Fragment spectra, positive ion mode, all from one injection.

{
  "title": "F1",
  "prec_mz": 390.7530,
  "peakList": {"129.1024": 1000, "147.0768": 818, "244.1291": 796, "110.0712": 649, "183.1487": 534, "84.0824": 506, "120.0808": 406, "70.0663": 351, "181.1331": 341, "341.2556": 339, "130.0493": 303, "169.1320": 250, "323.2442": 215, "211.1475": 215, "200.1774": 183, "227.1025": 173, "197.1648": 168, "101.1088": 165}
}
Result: By mass alone: 147.0768 C5H11N2O3+, 130.0493 C5H8NO3+, 129.1024 C6H13N2O+, 120.0808 C8H10N+, 110.0712 C5H8N3+. Elutes at 3.4 min.

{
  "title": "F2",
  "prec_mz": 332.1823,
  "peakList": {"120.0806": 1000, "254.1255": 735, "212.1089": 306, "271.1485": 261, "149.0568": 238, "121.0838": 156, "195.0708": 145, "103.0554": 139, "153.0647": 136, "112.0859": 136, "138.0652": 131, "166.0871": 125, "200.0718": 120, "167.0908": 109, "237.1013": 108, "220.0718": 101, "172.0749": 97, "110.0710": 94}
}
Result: By mass alone: 166.0871 C9H12NO2+, 120.0806 C8H10N+, 110.0710 C5H8N3+. Elutes at 3.3 min.

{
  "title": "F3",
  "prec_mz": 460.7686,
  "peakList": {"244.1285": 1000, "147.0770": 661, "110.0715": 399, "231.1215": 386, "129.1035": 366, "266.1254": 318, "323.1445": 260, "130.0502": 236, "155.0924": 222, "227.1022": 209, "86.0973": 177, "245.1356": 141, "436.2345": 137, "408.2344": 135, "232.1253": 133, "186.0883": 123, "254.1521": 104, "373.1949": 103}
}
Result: By mass alone: 155.0924 C6H11N4O+, 147.0770 C5H11N2O3+, 130.0502 C5H8NO3+, 110.0715 C5H8N3+. Elutes at 1.2 min.

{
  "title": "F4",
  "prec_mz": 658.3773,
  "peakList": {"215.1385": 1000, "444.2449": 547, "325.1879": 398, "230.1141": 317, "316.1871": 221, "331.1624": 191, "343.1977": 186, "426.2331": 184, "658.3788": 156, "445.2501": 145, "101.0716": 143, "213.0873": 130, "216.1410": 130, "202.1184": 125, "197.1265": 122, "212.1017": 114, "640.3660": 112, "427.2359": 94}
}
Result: Losses from the precursor: H2O to 640.3660. By mass alone: 101.0716 C4H9N2O+. Elutes at 3.1 min.

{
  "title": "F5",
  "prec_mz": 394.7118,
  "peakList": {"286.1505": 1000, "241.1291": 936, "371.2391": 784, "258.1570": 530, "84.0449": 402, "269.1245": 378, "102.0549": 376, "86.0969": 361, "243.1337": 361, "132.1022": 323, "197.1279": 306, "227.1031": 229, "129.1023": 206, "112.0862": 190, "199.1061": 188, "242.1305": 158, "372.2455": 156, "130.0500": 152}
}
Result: By mass alone: 132.1022 C6H14NO2+, 130.0500 C5H8NO3+, 129.1023 C6H13N2O+, 102.0549 C4H8NO2+, 86.0969 C5H12N+, 84.0449 C4H6NO+. Elutes at 3.4 min.

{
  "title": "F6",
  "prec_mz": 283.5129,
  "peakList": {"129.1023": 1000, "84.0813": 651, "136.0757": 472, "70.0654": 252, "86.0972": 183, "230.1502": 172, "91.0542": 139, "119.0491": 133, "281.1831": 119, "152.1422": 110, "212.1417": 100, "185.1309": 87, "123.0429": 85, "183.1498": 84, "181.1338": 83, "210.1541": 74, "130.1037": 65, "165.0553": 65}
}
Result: By mass alone: 70.0654 C4H8N+. Elutes at 3.2 min.

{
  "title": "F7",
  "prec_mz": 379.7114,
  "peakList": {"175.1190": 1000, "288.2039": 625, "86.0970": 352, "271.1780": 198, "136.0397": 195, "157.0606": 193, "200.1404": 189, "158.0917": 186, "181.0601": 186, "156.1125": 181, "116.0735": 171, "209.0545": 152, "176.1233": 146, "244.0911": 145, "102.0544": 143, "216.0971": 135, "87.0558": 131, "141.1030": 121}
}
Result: By mass alone: 157.0606 C6H9N2O3+, 141.1030 C7H13N2O+, 102.0544 C4H8NO2+, 87.0558 C3H7N2O+, 86.0970 C5H12N+. Elutes at 3.0 min.

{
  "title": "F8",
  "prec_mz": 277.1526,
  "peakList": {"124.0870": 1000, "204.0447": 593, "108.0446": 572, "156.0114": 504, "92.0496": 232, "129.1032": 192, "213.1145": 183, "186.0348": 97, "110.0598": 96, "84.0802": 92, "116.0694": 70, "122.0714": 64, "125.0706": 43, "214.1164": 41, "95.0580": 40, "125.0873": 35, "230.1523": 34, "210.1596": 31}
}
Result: By mass alone: 124.0870 C6H10N3+, 108.0446 C6H6NO+, 92.0496 C6H6N+, 84.0802 C5H10N+. Elutes at 3.0 min.

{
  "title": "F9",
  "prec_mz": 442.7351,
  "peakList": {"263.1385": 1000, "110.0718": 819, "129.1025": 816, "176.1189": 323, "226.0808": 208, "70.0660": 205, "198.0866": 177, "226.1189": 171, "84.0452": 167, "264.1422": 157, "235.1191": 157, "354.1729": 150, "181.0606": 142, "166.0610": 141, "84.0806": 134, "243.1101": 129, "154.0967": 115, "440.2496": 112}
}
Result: By mass alone: 129.1025 C6H13N2O+, 84.0806 C5H10N+, 84.0452 C4H6NO+. Elutes at 3.2 min.

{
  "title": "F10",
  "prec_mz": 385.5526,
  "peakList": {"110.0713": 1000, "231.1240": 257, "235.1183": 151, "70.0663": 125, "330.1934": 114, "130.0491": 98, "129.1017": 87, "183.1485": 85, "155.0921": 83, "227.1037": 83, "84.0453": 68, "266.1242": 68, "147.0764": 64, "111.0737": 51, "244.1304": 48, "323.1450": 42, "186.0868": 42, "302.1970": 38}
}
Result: By mass alone: 147.0764 C5H11N2O3+, 110.0713 C5H8N3+. Elutes at 0.9 min.

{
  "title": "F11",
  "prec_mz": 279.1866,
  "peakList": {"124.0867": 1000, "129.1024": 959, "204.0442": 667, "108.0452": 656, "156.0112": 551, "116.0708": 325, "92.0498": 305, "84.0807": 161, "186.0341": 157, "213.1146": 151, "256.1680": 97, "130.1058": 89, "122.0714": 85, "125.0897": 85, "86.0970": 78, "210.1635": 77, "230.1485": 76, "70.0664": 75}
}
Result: By mass alone: 129.1024 C6H13N2O+, 116.0708 C5H10NO2+, 92.0498 C6H6N+, 86.0970 C5H12N+, 84.0807 C5H10N+. Elutes at 3.0 min.

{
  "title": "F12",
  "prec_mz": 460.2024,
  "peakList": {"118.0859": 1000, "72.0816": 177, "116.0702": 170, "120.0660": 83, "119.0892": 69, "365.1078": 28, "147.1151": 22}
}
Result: By mass alone: 120.0660 C4H10NO3+, 118.0859 C5H12NO2+, 116.0702 C5H10NO2+, 72.0816 C4H10N+. Elutes at 0.3 min.

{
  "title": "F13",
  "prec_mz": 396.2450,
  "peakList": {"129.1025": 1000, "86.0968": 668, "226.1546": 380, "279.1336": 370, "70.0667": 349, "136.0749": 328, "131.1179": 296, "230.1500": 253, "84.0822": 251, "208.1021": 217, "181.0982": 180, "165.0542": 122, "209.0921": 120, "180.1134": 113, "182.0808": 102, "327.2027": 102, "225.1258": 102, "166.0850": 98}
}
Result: By mass alone: 129.1025 C6H13N2O+, 86.0968 C5H12N+. Elutes at 3.4 min.

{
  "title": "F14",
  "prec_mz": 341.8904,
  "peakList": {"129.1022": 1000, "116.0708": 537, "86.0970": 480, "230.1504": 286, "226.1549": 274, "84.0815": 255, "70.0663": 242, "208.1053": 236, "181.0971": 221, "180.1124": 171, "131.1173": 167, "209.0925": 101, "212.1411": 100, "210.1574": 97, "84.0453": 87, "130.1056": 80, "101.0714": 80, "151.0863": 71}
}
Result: By mass alone: 129.1022 C6H13N2O+, 116.0708 C5H10NO2+, 101.0714 C4H9N2O+, 86.0970 C5H12N+, 84.0815 C5H10N+. Elutes at 3.2 min.

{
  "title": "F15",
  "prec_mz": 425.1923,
  "peakList": {"264.1244": [1000, "C14H18NO4+"], "389.1725": [660, "C20H25N2O6+ (loss of 2 H2O)"], "341.1498": [522, "C19H21N2O4+ (loss of CH8O4)"], "120.0801": [295, "C8H10N+"], "246.1128": [250, "C14H16NO3+"], "110.0711": 245, "166.0622": [187, "C9H10O3+•"], "342.1517": 174, "265.1255": 173, "116.0710": [139, "C5H10NO2+"], "407.1821": [136, "C20H27N2O7+ (loss of H2O)"], "263.1402": [126, "C14H19N2O3+"], "390.1715": 125, "132.0786": 120, "397.1651": 120, "266.1276": 112, "251.1450": 95, "269.0988": [95, "C8H17N2O8+"]}
}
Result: Ion formula probably C20H29N2O8+. (p = 0.68). Elutes at 3.1 min.
Ranked candidates for C20H28N2O8 [M+H]+: 0.17 O=C(CNC(Cc1ccccc1)C(=O)N1CCCC1C(=O)O)C(O)C(O)C(O)CO (in silico); 0.83 something else

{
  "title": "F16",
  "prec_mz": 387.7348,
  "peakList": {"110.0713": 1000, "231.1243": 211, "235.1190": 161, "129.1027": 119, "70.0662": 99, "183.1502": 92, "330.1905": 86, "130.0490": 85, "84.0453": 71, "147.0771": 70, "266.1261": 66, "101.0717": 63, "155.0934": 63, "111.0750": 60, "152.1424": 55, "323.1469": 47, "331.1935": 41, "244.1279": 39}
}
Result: By mass alone: 129.1027 C6H13N2O+, 110.0713 C5H8N3+, 101.0717 C4H9N2O+. Elutes at 1.3 min.

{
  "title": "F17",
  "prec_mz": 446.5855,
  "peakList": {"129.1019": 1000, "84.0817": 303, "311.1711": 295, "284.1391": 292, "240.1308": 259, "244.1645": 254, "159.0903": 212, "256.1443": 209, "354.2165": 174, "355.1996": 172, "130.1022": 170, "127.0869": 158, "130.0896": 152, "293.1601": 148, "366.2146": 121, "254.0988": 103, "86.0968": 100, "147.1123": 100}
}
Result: By mass alone: 147.1123 C6H15N2O2+, 127.0869 C6H11N2O+, 86.0968 C5H12N+. Elutes at 3.5 min.

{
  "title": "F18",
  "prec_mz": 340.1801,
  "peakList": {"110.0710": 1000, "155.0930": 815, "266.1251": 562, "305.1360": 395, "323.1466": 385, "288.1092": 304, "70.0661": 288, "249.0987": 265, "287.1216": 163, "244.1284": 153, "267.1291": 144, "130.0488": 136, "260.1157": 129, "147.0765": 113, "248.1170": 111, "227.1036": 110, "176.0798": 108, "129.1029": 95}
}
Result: Likely metal adduct ion. (p = 0.62). Elutes at 1.0 min.

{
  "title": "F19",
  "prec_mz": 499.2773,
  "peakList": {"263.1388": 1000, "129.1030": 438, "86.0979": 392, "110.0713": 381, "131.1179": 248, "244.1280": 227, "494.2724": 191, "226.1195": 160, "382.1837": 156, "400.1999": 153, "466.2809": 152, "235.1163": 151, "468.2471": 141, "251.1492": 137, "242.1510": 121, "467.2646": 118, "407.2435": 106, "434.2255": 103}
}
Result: By mass alone: 131.1179 C6H15N2O+, 129.1030 C6H13N2O+, 110.0713 C5H8N3+. Elutes at 3.5 min.

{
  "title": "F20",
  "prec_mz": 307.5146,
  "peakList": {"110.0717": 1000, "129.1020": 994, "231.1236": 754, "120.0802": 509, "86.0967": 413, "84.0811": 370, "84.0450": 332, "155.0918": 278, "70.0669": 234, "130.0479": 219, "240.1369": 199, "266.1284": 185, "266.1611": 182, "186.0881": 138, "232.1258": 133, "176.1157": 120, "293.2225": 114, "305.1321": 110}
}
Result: By mass alone: 86.0967 C5H12N+, 84.0811 C5H10N+, 84.0450 C4H6NO+. Elutes at 1.1 min.

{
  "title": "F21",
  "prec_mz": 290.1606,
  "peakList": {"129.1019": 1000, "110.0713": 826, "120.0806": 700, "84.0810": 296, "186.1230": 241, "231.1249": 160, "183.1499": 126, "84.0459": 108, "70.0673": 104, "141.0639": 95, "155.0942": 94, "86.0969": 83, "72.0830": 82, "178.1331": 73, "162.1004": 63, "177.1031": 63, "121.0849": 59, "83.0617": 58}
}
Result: Tentative formulas, best first: C14H20N5O2+ (score 0.36, explains 69%). By mass alone: 110.0713 C5H8N3+, 86.0969 C5H12N+, 84.0810 C5H10N+. Elutes at 1.0 min.

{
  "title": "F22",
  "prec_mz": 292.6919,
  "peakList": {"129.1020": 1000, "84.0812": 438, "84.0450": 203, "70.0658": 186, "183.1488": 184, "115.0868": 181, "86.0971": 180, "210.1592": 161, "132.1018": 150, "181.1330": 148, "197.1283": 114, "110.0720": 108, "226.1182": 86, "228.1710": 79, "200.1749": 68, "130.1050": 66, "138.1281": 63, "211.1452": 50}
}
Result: By mass alone: 86.0971 C5H12N+, 84.0812 C5H10N+, 84.0450 C4H6NO+, 70.0658 C4H8N+. Elutes at 3.3 min.

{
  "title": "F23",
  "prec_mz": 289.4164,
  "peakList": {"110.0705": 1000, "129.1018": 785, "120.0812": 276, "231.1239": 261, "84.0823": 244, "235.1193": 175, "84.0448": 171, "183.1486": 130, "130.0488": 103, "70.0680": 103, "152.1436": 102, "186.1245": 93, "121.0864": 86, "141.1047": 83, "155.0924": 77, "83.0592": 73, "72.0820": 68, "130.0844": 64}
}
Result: By mass alone: 84.0448 C4H6NO+. Elutes at 0.9 min.

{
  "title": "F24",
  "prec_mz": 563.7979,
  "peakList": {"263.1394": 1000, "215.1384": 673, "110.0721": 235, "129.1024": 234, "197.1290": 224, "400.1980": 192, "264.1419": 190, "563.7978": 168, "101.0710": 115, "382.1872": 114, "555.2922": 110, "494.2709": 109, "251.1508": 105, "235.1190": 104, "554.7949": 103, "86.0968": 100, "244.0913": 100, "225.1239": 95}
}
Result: By mass alone: 129.1024 C6H13N2O+, 101.0710 C4H9N2O+, 86.0968 C5H12N+. Elutes at 3.6 min.

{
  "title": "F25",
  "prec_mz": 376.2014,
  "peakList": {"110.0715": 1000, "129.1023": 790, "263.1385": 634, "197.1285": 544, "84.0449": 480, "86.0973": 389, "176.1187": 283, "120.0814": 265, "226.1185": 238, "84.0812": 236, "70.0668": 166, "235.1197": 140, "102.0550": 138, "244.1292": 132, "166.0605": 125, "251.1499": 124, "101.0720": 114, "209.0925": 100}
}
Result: By mass alone: 166.0605 C7H8N3O2+, 129.1023 C6H13N2O+, 120.0814 C8H10N+, 110.0715 C5H8N3+, 102.0550 C4H8NO2+, 84.0812 C5H10N+, 84.0449 C4H6NO+. Elutes at 3.6 min.

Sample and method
Source given for the study: food fermentation metagenome
Acquired on: maXis
Preparation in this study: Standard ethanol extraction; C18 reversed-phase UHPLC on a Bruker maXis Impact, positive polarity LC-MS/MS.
Study design: Untargeted metabolomics of a wide range of commercial cheeses from the Global FoodOmics project, extracted with ethanol. The design compares cheese types and styles, with blanks and standards as controls.
Method: C18 RP-UHPLC, positive, maXis Impact
Extract: ethanol
Food category: Cheese_cow_hard
Material: cheddar cheese
Title: GFOP - Food - Plate7 cheese
Keywords: Global FoodOmics Food cheese untargeted
